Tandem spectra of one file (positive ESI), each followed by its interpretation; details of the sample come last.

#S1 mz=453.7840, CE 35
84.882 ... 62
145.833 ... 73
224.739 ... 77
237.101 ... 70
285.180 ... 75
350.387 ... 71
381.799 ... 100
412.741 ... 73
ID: Reads as inorganic or metal-containing ion. Retention 1.6 min.

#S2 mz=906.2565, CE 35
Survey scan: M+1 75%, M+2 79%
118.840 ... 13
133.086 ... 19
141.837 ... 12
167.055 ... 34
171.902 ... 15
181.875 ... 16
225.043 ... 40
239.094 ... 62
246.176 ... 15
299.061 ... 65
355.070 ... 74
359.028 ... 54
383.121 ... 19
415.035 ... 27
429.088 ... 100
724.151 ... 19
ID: Reads as siloxane background ion. Retention 1.6 min.

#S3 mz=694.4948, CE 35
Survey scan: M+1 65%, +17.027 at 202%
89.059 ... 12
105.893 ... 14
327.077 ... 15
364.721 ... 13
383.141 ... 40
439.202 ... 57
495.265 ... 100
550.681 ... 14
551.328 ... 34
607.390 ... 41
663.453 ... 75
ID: Mass differences fit CH5N to 663.453. Retention 1.6 min.

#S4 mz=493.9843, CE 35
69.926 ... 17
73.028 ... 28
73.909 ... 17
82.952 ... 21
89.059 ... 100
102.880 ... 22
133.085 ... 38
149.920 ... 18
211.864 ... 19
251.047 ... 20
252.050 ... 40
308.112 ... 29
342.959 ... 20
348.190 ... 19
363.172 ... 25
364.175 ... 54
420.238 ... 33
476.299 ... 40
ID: No annotation. The spectrum may be mixed. Retention 1.6 min.

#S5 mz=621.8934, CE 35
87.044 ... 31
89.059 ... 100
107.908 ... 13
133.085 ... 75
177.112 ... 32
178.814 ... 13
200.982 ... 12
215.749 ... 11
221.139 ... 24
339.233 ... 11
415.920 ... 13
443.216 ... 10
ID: No confident match or formula. The spectrum may be mixed. Retention 1.6 min.

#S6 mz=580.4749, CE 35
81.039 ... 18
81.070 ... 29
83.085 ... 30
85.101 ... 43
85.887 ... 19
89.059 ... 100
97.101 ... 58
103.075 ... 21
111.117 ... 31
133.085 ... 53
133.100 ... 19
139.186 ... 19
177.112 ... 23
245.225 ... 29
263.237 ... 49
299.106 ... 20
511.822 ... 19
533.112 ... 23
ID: Ion formula probably C31H66NO8+. This scan alone may not settle the call. The spectrum may be mixed. Retention 1.6 min.
Peak formulas, by exact mass: m/z 263.237 C18H31O+ | m/z 245.225 C18H29+ | m/z 133.100 C10H13+ | m/z 111.117 C8H15+ | m/z 103.075 C5H11O2+ | m/z 97.101 C7H13+ | m/z 85.101 C6H13+ | m/z 83.085 C6H11+ | m/z 81.070 C6H9+

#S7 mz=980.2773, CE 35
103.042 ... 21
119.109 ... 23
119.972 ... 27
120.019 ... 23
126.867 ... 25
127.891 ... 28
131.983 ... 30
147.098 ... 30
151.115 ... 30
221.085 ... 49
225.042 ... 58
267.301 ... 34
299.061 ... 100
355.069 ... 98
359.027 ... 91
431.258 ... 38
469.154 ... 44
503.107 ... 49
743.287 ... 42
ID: Reads as siloxane background ion. This scan alone may not settle the call. Retention 1.6 min.

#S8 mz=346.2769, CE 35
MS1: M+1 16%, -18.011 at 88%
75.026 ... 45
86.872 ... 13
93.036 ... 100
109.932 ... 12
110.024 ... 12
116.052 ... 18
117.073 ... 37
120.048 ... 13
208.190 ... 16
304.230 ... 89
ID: Mass differences fit C3H6 to 304.230. Candidate ion formulas, none certain: C19H40NO2S+ 0.21. Retention 1.6 min.

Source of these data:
Source: Homo sapiens
Acquired on: Obitrap ID-X Tribrid
Sample metadata: clinical group: deceased body donor; time: 872 days post-mortem; method: HILIC, positive ESI, metabolomics; material: tibial bone; decomposition stage: Skeletonised
Data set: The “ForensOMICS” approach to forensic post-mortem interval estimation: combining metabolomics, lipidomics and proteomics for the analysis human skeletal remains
